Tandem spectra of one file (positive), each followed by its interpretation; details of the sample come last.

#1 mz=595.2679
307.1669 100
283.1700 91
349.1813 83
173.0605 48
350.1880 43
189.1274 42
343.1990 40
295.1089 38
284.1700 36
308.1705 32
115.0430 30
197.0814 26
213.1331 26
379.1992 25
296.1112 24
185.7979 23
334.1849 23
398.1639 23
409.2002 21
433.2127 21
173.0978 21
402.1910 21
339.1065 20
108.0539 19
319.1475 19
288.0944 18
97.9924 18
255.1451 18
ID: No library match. Formula: undetermined. Losses from the precursor: C6H10O5 to 433.2127. Retention 226 s.

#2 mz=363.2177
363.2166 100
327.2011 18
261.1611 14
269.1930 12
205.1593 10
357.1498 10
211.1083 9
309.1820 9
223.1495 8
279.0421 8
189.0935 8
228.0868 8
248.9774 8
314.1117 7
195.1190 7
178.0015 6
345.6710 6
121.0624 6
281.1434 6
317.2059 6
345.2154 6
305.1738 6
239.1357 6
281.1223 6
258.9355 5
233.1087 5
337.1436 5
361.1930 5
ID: Ion formula probably C21H31O5+. A better scan would help confirm this. Retention 227 s.

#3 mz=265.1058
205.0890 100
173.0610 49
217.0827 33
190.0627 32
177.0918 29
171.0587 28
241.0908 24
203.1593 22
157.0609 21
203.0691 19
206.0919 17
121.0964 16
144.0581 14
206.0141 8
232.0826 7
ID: The ion is C14H17O5+. A better scan would help confirm this. Retention 227 s.

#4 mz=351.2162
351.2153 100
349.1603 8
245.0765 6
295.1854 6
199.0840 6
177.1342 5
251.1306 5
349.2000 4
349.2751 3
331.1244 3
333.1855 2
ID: The ion is C20H31O5+. A better scan would help confirm this. Retention 231 s.

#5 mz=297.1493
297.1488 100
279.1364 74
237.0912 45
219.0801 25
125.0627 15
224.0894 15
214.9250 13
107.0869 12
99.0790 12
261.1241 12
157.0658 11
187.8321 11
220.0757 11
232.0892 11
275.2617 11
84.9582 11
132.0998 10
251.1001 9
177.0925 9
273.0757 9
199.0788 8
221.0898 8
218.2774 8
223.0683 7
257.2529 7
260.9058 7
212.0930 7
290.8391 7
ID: Ion C19H21O3+, likely [M+H]+ of C19H20O3; structure open. Retention 238 s.

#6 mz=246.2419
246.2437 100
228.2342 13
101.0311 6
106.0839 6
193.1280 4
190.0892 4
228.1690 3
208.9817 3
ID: The ion is C14H32NO2+. Retention 248 s.

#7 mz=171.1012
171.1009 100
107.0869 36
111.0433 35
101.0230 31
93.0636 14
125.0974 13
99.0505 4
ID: The ion is C9H15O3+. A better scan would help confirm this. Retention 249 s.

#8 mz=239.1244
239.1235 100 precursor
151.1472 11
177.1118 11 C8H17O4+ loss of C3H3Na
176.9824 10
169.0934 6
131.1432 3 C8H19O+ loss of C3HNaO3
ID: Ion formula probably C11H20NaO4+. Retention 263 s.
Possible structures for C11H20O4 [M+Na]+ (probability): Butyl butyryllactate, CCCCOC(=O)C(C)OC(=O)CCC, p=0.11; none of these, p=0.89

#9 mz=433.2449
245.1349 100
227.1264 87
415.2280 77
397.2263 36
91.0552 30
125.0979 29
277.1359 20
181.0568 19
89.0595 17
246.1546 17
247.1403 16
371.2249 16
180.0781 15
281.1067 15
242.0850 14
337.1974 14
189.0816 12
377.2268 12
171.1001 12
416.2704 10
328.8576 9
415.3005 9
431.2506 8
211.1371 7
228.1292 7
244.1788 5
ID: Ion formula probably C21H37O9+. Retention 265 s.

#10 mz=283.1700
283.1671 100 precursor
107.0481 89 C7H7O+ loss of C12H16O
189.1239 22
238.0888 7
130.0936 7
136.0089 6
133.0645 5 C9H9O+ loss of C10H14O
251.1798 4
190.1280 4
ID: The ion is C19H23O2+. A better scan would help confirm this. Retention 268 s.
Possible structures for C19H22O2 [M+H]+ (probability): 1-(4-hydroxyphenyl)-7-phenylheptan-3-one, O=C(CCCCc1ccccc1)CCc1ccc(O)cc1, p=0.14; none of these, p=0.86

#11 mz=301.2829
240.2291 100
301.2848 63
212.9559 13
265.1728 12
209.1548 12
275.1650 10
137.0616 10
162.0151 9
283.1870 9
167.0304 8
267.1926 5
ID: The ion is C17H37N2O2+. A better scan would help confirm this. Some main peaks are unassigned, so the spectrum may be mixed. Retention 285 s.

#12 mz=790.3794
387.1804 100 C22H27O6+
105.0706 30 C8H9+
404.2066 28 C22H30NO6+
388.1853 21
267.1218 20 C14H19O5+
409.1639 17 C24H25O6+
405.2099 8
121.0670 6
268.1236 5
ID: Ion formula probably C44H56NO12+. This ion alone may not settle the call. Retention 290 s.

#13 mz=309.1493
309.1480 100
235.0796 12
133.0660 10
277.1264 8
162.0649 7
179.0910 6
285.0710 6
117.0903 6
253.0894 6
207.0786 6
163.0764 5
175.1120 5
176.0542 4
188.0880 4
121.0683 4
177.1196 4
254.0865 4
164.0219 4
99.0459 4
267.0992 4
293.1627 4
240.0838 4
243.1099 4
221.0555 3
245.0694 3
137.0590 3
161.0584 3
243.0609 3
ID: The ion is C20H21O3+. A better scan would help confirm this. Retention 292 s.

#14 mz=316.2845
280.2652 100 C18H34NO+ loss of 2 H2O
298.2729 33 C18H36NO2+ loss of H2O
316.2833 26 precursor
281.2702 11
262.2523 8 C18H32N+ loss of 3 H2O
250.2517 8 C17H32N+ loss of CH6O3
278.2411 8
299.2785 6
263.2378 6 C18H31O+ loss of 2 H2O + NH3
279.2486 5
260.2360 5
239.2397 4
260.1788 4
ID: Ion C18H38NO3+, likely [M+H]+ of C18H37NO3; structure open. Retention 294 s.

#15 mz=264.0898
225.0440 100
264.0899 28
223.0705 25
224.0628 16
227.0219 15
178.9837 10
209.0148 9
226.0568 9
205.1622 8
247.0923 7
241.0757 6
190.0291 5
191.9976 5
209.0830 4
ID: Likely siloxane background ion. A better scan would help confirm this. Retention 296 s.

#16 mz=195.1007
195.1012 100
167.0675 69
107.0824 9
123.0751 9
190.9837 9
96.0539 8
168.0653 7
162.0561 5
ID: Ion formula probably C11H15O3+. Retention 314 s.

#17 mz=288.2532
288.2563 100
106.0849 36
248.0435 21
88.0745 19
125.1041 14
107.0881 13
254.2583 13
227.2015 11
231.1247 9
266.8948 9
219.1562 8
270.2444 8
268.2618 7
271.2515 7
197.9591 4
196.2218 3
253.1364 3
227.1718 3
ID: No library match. Formula: undetermined. Small ions: 106.0849 C4H12NO2+, 88.0745 C4H10NO+. Retention 317 s.

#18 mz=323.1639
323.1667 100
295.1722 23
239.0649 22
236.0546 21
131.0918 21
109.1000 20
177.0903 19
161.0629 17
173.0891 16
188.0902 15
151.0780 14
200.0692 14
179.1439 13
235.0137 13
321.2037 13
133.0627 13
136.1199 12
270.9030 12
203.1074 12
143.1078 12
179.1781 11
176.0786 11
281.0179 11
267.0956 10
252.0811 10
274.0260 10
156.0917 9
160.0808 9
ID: Ion formula probably C21H23O3+. Some main peaks are unassigned, so the spectrum may be mixed. Retention 320 s.

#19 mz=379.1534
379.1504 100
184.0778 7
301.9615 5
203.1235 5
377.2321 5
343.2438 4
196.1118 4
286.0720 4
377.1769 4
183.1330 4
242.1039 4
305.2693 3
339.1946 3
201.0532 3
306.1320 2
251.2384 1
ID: Ion formula probably C21H24NaO5+. This ion alone may not settle the call. Retention 329 s.

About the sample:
Species: Homo sapiens
Mass spectrometer: maXis
Preparation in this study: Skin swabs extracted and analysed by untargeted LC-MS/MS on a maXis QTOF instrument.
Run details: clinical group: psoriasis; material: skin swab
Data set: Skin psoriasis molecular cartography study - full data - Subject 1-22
